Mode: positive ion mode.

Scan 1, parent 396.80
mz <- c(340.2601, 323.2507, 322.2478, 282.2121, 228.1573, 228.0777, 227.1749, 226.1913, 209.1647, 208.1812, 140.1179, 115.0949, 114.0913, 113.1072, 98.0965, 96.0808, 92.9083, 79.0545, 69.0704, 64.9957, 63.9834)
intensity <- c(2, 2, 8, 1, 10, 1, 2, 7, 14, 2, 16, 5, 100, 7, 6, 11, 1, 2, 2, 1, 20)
Fragments with one fitting formula: 140.1179 C7H14N3+, 114.0913 C6H12NO+, 113.1072 C6H13N2+, 98.0965 C6H12N+, 96.0808 C6H10N+. RT 2.8 min.

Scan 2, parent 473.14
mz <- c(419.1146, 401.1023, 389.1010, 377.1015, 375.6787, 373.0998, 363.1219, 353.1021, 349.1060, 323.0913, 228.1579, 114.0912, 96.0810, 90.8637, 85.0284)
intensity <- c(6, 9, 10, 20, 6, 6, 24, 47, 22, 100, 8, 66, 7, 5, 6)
Fragments with one fitting formula: 114.0912 C6H12NO+, 96.0810 C6H10N+, 85.0284 C4H5O2+. RT 2.8 min.

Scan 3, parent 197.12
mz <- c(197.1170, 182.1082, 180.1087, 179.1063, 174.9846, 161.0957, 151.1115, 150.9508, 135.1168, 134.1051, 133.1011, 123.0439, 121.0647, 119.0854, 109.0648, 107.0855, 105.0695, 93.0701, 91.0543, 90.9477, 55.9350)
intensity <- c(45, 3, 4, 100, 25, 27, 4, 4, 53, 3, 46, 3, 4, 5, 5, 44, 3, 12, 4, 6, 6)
No confident match or formula. RT 2.8 min.

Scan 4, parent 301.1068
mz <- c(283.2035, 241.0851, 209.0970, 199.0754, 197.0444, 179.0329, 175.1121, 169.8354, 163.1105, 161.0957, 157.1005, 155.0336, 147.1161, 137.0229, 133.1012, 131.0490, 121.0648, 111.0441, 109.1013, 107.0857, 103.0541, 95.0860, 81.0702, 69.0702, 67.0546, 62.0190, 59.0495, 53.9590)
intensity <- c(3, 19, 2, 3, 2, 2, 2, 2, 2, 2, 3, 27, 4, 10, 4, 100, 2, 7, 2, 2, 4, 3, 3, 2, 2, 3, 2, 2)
Fragments with one fitting formula: 111.0441 C6H7O2+. RT 2.8 min.

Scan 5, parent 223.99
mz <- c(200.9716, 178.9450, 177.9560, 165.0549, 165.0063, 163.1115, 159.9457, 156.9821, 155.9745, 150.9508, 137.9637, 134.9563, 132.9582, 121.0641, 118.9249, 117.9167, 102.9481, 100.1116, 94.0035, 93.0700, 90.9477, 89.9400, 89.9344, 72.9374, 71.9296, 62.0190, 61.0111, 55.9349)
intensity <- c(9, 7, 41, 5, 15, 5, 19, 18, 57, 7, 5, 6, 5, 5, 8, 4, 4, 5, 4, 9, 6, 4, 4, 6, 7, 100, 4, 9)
Reads as inorganic or metal-containing ion. Confidence 0.80. RT 2.8 min.

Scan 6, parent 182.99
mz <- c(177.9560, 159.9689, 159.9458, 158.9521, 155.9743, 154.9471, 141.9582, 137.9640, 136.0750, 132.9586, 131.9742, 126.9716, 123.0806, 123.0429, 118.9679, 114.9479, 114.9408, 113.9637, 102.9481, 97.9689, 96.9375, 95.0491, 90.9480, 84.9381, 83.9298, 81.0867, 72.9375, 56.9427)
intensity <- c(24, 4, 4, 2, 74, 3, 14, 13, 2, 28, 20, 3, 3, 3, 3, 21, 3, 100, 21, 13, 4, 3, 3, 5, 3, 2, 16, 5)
Reads as inorganic or metal-containing ion. Confidence 0.80. RT 2.8 min.

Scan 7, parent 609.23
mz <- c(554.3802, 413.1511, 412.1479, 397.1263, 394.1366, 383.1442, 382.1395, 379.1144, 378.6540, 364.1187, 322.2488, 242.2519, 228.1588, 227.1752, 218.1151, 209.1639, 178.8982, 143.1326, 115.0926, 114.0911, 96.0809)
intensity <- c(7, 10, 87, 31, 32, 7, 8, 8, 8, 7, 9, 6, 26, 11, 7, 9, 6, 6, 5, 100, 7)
Fragments with one fitting formula: 114.0911 C6H12NO+, 96.0809 C6H10N+. RT 2.8 min.

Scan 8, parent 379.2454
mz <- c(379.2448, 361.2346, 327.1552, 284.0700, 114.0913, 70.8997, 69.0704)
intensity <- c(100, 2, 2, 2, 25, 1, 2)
Fragments with one fitting formula: 114.0913 C6H12NO+, 69.0704 C5H9+. RT 2.8 min.

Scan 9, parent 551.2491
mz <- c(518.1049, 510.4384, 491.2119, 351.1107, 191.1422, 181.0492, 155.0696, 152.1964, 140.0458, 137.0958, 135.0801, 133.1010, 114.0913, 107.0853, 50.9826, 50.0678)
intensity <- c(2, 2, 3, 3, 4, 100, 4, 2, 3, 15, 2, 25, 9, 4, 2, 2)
Fragments with one fitting formula: 114.0913 C6H12NO+. RT 2.9 min.

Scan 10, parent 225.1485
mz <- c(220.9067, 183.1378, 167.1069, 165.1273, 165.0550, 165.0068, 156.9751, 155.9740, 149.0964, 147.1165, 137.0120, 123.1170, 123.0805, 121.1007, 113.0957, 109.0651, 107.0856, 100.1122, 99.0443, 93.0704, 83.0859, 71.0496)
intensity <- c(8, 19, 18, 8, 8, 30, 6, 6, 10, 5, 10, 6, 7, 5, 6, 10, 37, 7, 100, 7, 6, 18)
Fragments with one fitting formula: 165.1273 C11H17O+, 149.0964 C10H13O+, 123.0805 C8H11O+, 109.0651 C7H9O+, 107.0856 C8H11+, 100.1122 C6H14N+, 99.0443 C5H7O2+, 93.0704 C7H9+, 83.0859 C6H11+, 71.0496 C4H7O+. RT 2.9 min.

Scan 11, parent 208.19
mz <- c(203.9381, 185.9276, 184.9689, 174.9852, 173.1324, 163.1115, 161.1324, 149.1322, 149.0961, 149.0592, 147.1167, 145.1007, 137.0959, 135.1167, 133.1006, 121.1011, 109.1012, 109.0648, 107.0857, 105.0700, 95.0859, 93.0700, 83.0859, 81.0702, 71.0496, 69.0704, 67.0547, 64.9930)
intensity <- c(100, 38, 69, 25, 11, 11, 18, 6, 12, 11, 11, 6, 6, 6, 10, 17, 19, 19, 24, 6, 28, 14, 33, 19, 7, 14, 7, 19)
Unassigned. RT 3.0 min.

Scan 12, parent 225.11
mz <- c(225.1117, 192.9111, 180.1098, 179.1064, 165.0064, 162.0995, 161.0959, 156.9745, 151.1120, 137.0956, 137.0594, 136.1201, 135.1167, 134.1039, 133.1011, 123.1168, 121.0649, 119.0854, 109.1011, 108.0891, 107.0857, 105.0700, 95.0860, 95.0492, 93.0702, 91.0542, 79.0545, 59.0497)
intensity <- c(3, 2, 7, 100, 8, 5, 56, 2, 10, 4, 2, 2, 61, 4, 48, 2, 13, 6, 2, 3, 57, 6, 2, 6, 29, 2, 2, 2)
Unassigned. RT 3.0 min.

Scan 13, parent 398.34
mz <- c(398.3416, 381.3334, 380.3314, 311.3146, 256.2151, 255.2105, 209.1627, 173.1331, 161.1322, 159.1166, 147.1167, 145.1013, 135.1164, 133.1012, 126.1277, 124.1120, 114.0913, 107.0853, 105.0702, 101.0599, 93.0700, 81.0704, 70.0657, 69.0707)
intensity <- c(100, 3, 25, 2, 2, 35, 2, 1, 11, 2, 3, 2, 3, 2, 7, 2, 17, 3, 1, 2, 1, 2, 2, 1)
Fragments with one fitting formula: 161.1322 C12H17+, 126.1277 C8H16N+, 124.1120 C8H14N+, 114.0913 C6H12NO+, 107.0853 C8H11+, 101.0599 C5H9O2+, 81.0704 C6H9+, 70.0657 C4H8N+. RT 3.1 min.

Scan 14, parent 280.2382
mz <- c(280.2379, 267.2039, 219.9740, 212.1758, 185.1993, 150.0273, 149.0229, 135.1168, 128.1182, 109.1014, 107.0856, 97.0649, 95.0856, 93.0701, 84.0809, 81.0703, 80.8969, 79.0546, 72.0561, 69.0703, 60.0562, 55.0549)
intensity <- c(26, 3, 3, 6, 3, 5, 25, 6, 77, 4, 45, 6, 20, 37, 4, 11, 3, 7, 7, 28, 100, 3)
Fragments with one fitting formula: 128.1182 C6H14N3+, 107.0856 C8H11+, 97.0649 C6H9O+, 95.0856 C7H11+, 93.0701 C7H9+, 81.0703 C6H9+, 79.0546 C6H7+, 72.0561 C2H6N3+, 69.0703 C5H9+. RT 3.1 min.

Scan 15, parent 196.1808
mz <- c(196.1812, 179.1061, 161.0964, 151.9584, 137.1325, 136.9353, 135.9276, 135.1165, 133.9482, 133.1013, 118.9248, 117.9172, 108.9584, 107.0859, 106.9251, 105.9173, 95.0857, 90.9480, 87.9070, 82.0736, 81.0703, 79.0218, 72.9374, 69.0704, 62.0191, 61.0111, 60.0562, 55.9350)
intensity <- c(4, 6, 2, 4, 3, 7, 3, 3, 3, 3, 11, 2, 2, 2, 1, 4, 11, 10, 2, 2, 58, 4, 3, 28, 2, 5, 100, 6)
Fragments with one fitting formula: 95.0857 C7H11+, 81.0703 C6H9+, 69.0704 C5H9+. RT 3.1 min.

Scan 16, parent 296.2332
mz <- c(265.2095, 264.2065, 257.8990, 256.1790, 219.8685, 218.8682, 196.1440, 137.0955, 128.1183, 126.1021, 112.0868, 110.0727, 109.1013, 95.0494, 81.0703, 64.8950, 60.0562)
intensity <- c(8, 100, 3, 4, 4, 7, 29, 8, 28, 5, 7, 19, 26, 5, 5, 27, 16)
Fragments with one fitting formula: 128.1183 C6H14N3+, 112.0868 C5H10N3+, 109.1013 C8H13+, 81.0703 C6H9+. RT 3.2 min.

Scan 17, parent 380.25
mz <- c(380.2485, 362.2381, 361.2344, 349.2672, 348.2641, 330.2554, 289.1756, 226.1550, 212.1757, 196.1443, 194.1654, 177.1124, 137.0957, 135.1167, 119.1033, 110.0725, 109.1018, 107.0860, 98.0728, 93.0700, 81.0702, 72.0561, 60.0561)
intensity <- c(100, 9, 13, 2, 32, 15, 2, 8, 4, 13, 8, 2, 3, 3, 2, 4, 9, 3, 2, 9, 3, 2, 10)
Fragments with one fitting formula: 109.1018 C8H13+, 107.0860 C8H11+, 93.0700 C7H9+, 81.0702 C6H9+. RT 3.2 min.

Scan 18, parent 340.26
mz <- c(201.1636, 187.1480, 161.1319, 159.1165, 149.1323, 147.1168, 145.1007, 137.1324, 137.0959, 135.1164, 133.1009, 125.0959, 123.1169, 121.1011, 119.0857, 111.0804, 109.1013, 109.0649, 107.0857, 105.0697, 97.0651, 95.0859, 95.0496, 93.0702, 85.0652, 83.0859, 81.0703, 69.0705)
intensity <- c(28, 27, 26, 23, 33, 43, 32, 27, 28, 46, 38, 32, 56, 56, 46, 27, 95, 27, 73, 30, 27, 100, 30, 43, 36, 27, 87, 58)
Fragments with one fitting formula: 159.1165 C12H15+, 149.1323 C11H17+, 137.1324 C10H17+, 125.0959 C8H13O+, 119.0857 C9H11+, 111.0804 C7H11O+, 109.1013 C8H13+, 109.0649 C7H9O+, 107.0857 C8H11+, 105.0697 C8H9+, 97.0651 C6H9O+, 95.0859 C7H11+, 95.0496 C6H7O+, 93.0702 C7H9+, 85.0652 C5H9O+, 83.0859 C6H11+, 81.0703 C6H9+, 69.0705 C5H9+. RT 3.2 min.

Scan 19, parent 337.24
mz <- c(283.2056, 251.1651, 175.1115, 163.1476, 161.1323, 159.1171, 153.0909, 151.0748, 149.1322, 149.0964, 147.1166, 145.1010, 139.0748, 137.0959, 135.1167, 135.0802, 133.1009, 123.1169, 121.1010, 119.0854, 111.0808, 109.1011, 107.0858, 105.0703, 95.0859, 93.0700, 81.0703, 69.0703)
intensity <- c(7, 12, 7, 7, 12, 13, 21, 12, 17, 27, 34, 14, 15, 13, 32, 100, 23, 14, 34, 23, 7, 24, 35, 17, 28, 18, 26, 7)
Fragments with one fitting formula: 161.1323 C12H17+, 159.1171 C12H15+, 149.1322 C11H17+, 137.0959 C9H13O+, 135.0802 C9H11O+, 119.0854 C9H11+, 111.0808 C7H11O+, 109.1011 C8H13+, 107.0858 C8H11+, 105.0703 C8H9+, 95.0859 C7H11+, 93.0700 C7H9+, 81.0703 C6H9+, 69.0703 C5H9+. RT 3.2 min.

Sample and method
Organism: Euphorbiaceae
Mass spectrometer: Q-Exactive Plus
Preparation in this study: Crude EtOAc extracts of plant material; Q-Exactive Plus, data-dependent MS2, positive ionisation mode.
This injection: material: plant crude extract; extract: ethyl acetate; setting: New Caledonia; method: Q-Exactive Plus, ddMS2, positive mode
Data set: New Caledonian Euphorbiaceae part1
Tags: euphorbiaceae, new-caledonia
MassIVE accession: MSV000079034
